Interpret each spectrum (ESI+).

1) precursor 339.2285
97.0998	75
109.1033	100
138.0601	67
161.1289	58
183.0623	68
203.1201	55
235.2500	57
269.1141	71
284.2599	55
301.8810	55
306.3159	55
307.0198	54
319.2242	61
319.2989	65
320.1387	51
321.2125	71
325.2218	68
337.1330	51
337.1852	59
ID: Best ion formula, uncertain: C21H32NaO2+. Another ion of the same compound would help confirm this. Retention 8.9 min.

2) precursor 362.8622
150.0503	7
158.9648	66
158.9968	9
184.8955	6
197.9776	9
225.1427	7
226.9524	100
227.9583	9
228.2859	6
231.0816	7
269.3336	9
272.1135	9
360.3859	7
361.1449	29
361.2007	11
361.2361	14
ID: Reads as inorganic or metal-containing ion. Retention 11.7 min.

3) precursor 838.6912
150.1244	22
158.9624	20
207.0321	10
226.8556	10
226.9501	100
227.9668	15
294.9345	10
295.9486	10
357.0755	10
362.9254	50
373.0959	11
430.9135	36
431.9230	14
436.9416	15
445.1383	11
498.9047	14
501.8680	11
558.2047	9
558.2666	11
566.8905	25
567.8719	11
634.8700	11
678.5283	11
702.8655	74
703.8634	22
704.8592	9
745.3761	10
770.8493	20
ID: Best ion formula, uncertain: C53H92NO6+. Much of the strong signal is not assigned to this ion. Retention 12.5 min.

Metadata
Source: Cyanobacteria
MS platform: maXis
Preparation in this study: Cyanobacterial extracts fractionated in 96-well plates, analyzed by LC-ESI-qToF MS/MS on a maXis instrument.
Sample metadata: method: LC-ESI-qToF MS/MS, maXis
Study: Cyanobacteria
